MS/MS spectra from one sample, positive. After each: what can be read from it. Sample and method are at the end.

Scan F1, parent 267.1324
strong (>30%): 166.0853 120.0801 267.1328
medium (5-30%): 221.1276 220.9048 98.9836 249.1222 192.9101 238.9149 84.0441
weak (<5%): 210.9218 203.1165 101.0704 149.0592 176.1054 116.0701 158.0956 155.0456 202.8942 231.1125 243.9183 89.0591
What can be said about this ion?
Likely H-Thr-Phe-OH, CC(O)C(N)C(=O)NC(Cc1ccccc1)C(=O)O or a close isomer (C13H18N2O4, [M+H]+). Estimated probability 0.83. It comes off at 1.8 min.
Peak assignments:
- 267.1328 C13H19N2O4+ (precursor)
- 249.1222 C13H17N2O3+ (H2O lost)
- 221.1276 C12H17N2O2+ (CH2O2 lost)
- 203.1165 C12H15N2O+ (CH2O2 + H2O lost)
- 166.0853 C9H12NO2+
- 120.0801 C8H10N+
- 84.0441 C4H6NO+
Candidates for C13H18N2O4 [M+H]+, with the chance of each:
- 0.83 H-Thr-Phe-OH, CC(O)C(N)C(=O)NC(Cc1ccccc1)C(=O)O
- 0.17 other

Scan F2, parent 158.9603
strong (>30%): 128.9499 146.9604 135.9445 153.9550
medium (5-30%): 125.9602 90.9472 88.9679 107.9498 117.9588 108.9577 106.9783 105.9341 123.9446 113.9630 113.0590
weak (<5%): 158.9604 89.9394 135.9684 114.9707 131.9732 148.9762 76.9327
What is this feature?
Likely inorganic or metal-containing ion. Estimated probability 0.80. It comes off at 1.9 min.

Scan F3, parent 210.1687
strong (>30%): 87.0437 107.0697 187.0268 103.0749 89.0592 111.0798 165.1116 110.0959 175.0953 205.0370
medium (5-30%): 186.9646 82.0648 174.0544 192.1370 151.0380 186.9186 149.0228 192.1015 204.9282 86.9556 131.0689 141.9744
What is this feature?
Ion formula probably C9H24NO4+. Estimated probability 0.53. It comes off at 1.8 min.
Peak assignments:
- 165.1116 C7H17O4+ (C2H7N lost)
- 111.0798 C7H11O+ (C2H13NO3 lost)
- 107.0697 C4H11O3+
- 103.0749 C5H11O2+
- 89.0592 C4H9O2+
- 87.0437 C4H7O2+

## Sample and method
Source given for the study: environmental samples
Instrument: Q Exactive
Preparation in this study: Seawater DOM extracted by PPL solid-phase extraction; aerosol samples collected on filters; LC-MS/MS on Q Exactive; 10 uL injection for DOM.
Setting: BEAST 2018 mesocosm experiment
Bloom: 2
Time: time point A
Material: sea spray aerosol
Data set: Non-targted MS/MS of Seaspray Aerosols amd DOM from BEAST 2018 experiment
